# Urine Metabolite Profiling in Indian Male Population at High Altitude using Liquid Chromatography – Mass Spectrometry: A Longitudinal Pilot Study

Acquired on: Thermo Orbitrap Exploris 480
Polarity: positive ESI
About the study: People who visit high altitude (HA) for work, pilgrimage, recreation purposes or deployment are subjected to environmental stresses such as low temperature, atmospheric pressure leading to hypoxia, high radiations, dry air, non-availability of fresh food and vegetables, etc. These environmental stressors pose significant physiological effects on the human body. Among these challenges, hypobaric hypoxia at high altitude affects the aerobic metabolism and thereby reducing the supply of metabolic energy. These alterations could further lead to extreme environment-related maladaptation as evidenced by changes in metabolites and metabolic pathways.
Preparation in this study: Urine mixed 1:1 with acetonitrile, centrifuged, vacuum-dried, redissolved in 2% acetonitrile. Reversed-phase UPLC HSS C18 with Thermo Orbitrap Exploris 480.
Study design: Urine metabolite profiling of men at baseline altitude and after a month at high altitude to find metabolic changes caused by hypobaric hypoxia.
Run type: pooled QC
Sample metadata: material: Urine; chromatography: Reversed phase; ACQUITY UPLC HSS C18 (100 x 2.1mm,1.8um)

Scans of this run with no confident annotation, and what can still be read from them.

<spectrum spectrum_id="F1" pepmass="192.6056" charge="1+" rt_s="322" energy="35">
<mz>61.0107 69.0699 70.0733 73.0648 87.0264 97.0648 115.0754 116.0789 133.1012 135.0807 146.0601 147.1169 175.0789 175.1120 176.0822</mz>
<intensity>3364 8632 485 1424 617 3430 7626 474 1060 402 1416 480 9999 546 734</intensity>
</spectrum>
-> No confident formula. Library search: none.

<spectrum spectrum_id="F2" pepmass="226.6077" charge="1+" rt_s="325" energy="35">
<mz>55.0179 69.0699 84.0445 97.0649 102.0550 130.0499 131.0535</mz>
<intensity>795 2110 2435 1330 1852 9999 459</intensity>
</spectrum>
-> No confident formula. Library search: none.

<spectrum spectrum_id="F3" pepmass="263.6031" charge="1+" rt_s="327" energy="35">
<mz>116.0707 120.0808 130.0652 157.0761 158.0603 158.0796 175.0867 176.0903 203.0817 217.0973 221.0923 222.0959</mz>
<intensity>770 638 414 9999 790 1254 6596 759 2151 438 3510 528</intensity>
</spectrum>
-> No confident formula. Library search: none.

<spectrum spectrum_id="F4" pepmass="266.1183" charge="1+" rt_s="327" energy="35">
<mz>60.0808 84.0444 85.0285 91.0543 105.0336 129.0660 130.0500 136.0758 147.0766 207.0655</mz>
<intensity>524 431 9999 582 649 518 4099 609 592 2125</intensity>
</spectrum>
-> Low-mass fragments fit 147.0766 C5H11N2O3+, 130.0500 C5H8NO3+, 129.0660 C5H9N2O2+, 91.0543 C7H7+, 85.0285 C4H5O2+, 60.0808 C3H10N+. Often a marker: 85.0285 (the acylcarnitine marker); isomers are possible. No confident formula. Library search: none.

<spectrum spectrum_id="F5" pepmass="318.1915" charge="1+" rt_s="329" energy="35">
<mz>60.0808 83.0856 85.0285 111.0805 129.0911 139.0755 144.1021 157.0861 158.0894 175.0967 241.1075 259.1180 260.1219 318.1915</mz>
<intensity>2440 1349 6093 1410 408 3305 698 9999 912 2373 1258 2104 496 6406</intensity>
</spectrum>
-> A weak lead: CAR 8:1;O2, C15H27NO6, [M+H]+. Confidence 0.53.
Peak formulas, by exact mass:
318.1915: C15H28NO6+ precursor
259.1180: C12H19O6+
241.1075: C12H17O5+
175.0967: C8H15O4+
157.0861: C8H13O3+
144.1021: C7H14NO2+
139.0755: C8H11O2+
129.0911: C7H13O2+
111.0805: C7H11O+
85.0285: C4H5O2+
83.0856: C6H11+
60.0808: C3H10N+

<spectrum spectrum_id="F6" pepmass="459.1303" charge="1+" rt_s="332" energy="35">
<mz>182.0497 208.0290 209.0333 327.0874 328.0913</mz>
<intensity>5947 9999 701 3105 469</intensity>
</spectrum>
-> [M+H]+ of C16H22N6O8S, probably CSc1nc(NC(=O)NC(C(=O)O)C(C)O)c2ncn(C3OC(CO)C(O)C3O)c2n1. Confidence 0.74.
Ranked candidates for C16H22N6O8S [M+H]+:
0.74 CSc1nc(NC(=O)NC(C(=O)O)C(C)O)c2ncn(C3OC(CO)C(O)C3O)c2n1
0.26 none of these
Peak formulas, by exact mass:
327.0874: C11H15N6O4S+ (*n1cnc2c(NC(=O)NC(C(=O)O)C(C)O)nc(SC)nc21)
208.0290: C7H6N5OS+
182.0497: C6H8N5S+

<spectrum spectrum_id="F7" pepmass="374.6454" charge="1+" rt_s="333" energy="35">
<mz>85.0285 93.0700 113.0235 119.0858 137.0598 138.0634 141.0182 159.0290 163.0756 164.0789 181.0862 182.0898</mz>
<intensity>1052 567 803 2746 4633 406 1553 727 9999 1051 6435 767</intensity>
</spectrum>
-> Low-mass fragments fit 159.0290 C6H7O5+, 141.0182 C6H5O4+, 137.0598 C8H9O2+, 119.0858 C9H11+, 113.0235 C5H5O3+, 93.0700 C7H9+, 85.0285 C4H5O2+. No confident formula. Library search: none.

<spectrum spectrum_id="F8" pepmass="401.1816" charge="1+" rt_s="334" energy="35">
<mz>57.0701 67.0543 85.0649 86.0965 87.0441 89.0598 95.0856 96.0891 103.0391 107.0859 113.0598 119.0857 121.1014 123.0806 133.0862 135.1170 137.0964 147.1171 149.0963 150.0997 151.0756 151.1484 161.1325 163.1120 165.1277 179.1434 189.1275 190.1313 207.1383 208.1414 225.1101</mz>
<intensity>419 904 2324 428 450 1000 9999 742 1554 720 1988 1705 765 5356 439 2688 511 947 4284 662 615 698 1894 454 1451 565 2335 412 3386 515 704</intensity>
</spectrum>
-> Ion C19H29O9+, likely [M+H]+ of C19H28O9; structure open. Confidence 0.84.
Peak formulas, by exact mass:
207.1383: C13H19O2+
189.1275: C13H17O+
179.1434: C12H19O+
165.1277: C11H17O+
163.1120: C11H15O+
161.1325: C12H17+
151.1484: C11H19+
151.0756: C9H11O2+
149.0963: C10H13O+
147.1171: C11H15+
137.0964: C9H13O+
135.1170: C10H15+
133.0862: C6H13O3+
123.0806: C8H11O+
121.1014: C9H13+
119.0857: C9H11+
113.0598: C6H9O2+
107.0859: C8H11+
103.0391: C4H7O3+
95.0856: C7H11+
89.0598: C4H9O2+
87.0441: C4H7O2+
85.0649: C5H9O+
67.0543: C5H7+
57.0701: C4H9+

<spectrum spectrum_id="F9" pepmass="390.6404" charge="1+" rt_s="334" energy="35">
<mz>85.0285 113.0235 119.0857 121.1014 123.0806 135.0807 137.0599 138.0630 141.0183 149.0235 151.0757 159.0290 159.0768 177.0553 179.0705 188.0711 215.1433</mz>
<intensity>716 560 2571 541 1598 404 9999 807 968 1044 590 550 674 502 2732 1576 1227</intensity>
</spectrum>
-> Low-mass fragments fit 159.0768 C6H11N2O3+, 159.0290 C6H7O5+, 151.0757 C9H11O2+, 141.0183 C6H5O4+, 137.0599 C8H9O2+, 123.0806 C8H11O+, 121.1014 C9H13+, 119.0857 C9H11+, 113.0235 C5H5O3+, 85.0285 C4H5O2+. No confident formula. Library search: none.

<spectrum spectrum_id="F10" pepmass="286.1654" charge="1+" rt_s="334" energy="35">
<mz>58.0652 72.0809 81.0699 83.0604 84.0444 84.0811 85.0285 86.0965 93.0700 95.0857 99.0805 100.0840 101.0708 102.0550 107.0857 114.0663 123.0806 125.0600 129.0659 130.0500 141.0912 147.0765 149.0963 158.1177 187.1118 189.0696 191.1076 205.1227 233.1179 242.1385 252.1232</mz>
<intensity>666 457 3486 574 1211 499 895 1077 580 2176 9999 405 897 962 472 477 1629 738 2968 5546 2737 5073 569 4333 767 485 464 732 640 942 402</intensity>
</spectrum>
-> Low-mass fragments fit 158.1177 C8H16NO2+, 149.0963 C10H13O+, 141.0912 C8H13O2+, 130.0500 C5H8NO3+, 125.0600 C7H9O2+, 123.0806 C8H11O+, 102.0550 C4H8NO2+, 101.0708 C4H9N2O+, 99.0805 C6H11O+, 95.0857 C7H11+, 93.0700 C7H9+, 86.0965 C5H12N+, 85.0285 C4H5O2+, 84.0444 C4H6NO+, 83.0604 C4H7N2+, 81.0699 C6H9+, 58.0652 C3H8N+. No confident formula. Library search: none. The spectrum may be mixed.

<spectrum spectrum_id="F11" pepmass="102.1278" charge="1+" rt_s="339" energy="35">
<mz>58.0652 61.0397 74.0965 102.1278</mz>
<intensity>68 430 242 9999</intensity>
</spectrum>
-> Ion formula C6H16N+; adduct and structure open.

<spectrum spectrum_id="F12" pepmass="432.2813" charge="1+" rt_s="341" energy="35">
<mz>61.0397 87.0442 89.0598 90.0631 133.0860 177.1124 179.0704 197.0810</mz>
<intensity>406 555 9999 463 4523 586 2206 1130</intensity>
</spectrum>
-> [M+NH4]+ of C18H38O10, probably Nonaethylene glycol, OCCOCCOCCOCCOCCOCCOCCOCCOCCO. Confidence 0.74.
Ranked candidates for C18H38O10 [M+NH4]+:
0.74 Nonaethylene glycol, OCCOCCOCCOCCOCCOCCOCCOCCOCCO
0.26 none of these
Peak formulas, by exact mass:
197.0810: C10H13O4+
179.0704: C10H11O3+
177.1124: C8H17O4+ (*CCOCCOCCOCCO)
133.0860: C6H13O3+ (*CCOCCOCCO)
89.0598: C4H9O2+ (*CCOCCO)
87.0442: C4H7O2+

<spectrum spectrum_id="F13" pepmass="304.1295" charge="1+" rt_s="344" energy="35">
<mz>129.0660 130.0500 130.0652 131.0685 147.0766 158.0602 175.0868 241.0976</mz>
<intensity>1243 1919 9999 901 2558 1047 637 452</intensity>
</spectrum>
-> [M+H]+ of C15H17N3O4, probably indol-3-ylacetylglutamine, NC(=O)CCC(NC(=O)Cc1c[nH]c2ccccc12)C(=O)O. Likely class: Carboxylic acids and derivatives. Confidence 0.72.
Ranked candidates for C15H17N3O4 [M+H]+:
0.72 indol-3-ylacetylglutamine, NC(=O)CCC(NC(=O)Cc1c[nH]c2ccccc12)C(=O)O
0.28 none of these
Peak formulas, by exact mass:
241.0976: C14H13N2O2+
175.0868: C10H11N2O+ (*NC(=O)Cc1c[nH]c2ccccc12)
158.0602: C10H8NO+ (*C(=O)Cc1c[nH]c2ccccc12)
147.0766: C5H11N2O3+ (*NC(CCC(N)=O)C(=O)O)
130.0652: C9H8N+ indolylmethyl (quinolinium)
130.0500: C5H8NO3+ (*C(CCC(N)=O)C(=O)O)
129.0660: C5H9N2O2+

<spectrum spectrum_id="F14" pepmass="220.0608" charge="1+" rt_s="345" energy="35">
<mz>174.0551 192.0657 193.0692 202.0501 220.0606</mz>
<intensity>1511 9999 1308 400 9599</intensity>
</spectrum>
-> Tentatively 4-hydroxy-8-methoxyquinoline-2-carboxylic acid, COc1cccc2c(O)cc(C(=O)O)nc12 (C11H9NO4, [M+H]+). Likely class: Quinolines and derivatives. Confidence 0.56.
Ranked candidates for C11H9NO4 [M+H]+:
0.56 4-hydroxy-8-methoxyquinoline-2-carboxylic acid, COc1cccc2c(O)cc(C(=O)O)nc12
0.44 none of these
Peak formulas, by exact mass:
220.0606: C11H10NO4+ precursor
202.0501: C11H8NO3+
192.0657: C10H10NO3+
174.0551: C10H8NO2+

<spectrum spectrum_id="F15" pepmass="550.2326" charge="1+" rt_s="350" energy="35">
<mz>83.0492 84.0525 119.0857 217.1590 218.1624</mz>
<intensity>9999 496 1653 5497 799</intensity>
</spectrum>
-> Low-mass fragments fit 119.0857 C9H11+, 83.0492 C5H7O+. No confident formula. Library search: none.

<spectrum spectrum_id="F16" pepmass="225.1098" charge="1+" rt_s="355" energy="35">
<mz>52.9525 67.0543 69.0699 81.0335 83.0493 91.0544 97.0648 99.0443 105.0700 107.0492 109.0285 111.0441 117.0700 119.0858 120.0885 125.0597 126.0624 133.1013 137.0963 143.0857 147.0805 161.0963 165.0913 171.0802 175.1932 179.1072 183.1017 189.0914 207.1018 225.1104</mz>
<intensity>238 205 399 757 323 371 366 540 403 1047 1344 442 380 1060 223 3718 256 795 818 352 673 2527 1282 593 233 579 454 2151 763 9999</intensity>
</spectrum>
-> Tentative composition C10H18NaO4+. This spectrum alone may not be enough to confirm it. Confidence 0.65.
Peak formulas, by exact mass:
225.1104: C10H18NaO4+ precursor
183.1017: C10H15O3+
165.0913: C10H13O2+
147.0805: C10H11O+
137.0963: C9H13O+
133.1013: C10H13+
125.0597: C7H9O2+
119.0858: C9H11+
117.0700: C9H9+
111.0441: C6H7O2+
109.0285: C6H5O2+
107.0492: C7H7O+
105.0700: C8H9+
99.0443: C5H7O2+
97.0648: C6H9O+
91.0544: C7H7+
83.0493: C5H7O+
81.0335: C5H5O+
69.0699: C5H9+
67.0543: C5H7+
